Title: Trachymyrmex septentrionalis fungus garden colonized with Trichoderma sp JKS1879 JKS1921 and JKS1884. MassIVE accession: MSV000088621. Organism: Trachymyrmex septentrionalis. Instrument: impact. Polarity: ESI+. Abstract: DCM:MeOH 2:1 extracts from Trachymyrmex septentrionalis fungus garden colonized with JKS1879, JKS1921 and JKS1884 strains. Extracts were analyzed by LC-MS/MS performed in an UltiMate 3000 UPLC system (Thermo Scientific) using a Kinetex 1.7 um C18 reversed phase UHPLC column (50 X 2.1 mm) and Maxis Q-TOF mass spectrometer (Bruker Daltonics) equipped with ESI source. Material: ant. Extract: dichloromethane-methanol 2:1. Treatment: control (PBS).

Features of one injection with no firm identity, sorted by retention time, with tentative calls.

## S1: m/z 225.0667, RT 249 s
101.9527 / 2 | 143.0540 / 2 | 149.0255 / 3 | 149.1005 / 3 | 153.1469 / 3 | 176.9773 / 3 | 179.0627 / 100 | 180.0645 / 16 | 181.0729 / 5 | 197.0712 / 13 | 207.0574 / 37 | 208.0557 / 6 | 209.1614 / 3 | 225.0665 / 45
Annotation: Precursor loses H2O to 207.0574, CH2O2 to 179.0627. Formula candidates: C11H14O3P+ 0.82; C12H14ClO2+ 0.15. Top candidate: [M+H]+ of C11H13O3P. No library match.

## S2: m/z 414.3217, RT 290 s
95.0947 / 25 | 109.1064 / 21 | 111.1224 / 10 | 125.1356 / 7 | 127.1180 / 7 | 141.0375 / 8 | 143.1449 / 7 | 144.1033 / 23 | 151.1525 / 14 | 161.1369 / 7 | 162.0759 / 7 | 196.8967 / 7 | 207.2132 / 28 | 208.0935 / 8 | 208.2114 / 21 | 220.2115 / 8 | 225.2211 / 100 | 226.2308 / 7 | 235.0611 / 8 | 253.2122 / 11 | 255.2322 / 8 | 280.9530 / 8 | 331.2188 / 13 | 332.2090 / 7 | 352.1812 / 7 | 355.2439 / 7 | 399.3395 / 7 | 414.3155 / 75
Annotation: Low-mass fragments fit 144.1033 C7H14NO2+. Formula: undetermined. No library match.

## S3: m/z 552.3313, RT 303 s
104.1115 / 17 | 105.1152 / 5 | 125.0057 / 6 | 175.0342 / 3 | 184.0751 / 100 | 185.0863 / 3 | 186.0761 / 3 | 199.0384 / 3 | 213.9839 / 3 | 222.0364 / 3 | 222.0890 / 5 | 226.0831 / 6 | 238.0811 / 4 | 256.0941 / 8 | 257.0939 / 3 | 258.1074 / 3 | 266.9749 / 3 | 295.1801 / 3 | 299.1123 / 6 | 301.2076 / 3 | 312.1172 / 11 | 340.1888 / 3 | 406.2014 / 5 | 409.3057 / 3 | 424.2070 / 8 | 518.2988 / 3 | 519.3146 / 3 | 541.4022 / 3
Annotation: Tentatively the lipid LPC 18:2;O2 (C26H50NO9P, [M+H]+). A better scan would help confirm this. Estimated probability 0.65.
Peak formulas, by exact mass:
  m/z 184.0751 C5H15NO4P+
  m/z 406.2014 C18H33NO7P+

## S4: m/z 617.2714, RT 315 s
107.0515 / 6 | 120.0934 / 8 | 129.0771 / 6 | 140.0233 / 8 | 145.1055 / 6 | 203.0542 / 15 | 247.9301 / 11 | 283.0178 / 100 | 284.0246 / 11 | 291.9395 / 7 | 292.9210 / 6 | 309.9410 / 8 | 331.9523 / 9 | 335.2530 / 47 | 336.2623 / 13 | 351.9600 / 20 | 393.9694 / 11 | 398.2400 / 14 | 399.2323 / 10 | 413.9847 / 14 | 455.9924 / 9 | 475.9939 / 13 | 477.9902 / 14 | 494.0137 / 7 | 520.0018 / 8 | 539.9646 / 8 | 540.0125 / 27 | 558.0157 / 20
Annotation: C27H47NaO12P+; most likely C27H47O12P as [M+Na]+. No structure assigned. Class: Glycerophospholipids. Estimated probability 0.90.
Peak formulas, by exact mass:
  m/z 203.0542 C6H12NaO6+

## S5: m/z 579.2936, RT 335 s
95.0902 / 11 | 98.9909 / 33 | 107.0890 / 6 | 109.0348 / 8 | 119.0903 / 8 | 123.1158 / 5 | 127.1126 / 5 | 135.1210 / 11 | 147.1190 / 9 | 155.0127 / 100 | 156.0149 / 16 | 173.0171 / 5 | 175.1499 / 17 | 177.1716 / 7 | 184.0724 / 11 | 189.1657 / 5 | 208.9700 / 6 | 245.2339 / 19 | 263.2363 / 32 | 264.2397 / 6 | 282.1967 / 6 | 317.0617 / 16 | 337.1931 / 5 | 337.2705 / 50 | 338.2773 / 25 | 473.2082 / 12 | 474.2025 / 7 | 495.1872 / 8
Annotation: Tentative composition C27H48O11P+. A better scan would help confirm this.

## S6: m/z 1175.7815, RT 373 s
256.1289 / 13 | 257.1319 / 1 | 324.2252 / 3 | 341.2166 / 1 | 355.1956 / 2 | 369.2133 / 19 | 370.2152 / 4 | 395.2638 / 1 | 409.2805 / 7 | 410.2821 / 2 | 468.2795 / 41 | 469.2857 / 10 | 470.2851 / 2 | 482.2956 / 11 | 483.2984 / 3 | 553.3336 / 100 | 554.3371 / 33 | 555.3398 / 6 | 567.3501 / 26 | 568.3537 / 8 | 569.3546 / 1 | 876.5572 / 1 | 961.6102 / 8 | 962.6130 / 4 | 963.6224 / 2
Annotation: Tentative composition C58H103N12O13+. Some main peaks are unassigned, so the spectrum may be mixed.

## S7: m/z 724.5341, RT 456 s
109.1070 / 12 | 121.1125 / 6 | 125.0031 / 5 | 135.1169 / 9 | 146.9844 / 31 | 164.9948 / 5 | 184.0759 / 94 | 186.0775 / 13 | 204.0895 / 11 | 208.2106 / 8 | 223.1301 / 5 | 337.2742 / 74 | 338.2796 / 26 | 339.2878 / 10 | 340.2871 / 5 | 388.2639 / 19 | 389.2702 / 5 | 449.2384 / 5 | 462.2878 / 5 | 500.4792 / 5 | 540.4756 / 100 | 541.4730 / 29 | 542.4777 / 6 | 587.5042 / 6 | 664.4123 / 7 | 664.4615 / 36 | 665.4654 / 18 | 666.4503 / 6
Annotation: Precursor loses C3H9N to 665.4654. Low-mass fragments fit 135.1169 C10H15+. Formula: undetermined. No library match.

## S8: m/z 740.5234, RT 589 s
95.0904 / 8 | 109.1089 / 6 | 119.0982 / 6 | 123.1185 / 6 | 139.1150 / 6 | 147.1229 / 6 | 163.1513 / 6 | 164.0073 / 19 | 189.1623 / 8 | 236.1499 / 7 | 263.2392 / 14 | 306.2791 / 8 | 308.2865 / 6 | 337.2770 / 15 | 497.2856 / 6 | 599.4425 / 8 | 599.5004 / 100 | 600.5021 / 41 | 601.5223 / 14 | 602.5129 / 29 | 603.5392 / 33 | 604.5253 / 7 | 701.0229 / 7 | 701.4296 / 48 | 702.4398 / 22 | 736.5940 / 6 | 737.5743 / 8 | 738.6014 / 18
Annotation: Tentative composition C41H75NO8P+. Estimated probability 0.88.
Peak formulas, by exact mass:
  m/z 123.1185 C9H15+
  m/z 236.1499 C10H22NO5+
  m/z 263.2392 C18H31O+
  m/z 337.2770 C21H37O3+
  m/z 601.5223 C39H69O4+
  m/z 603.5392 C39H71O4+
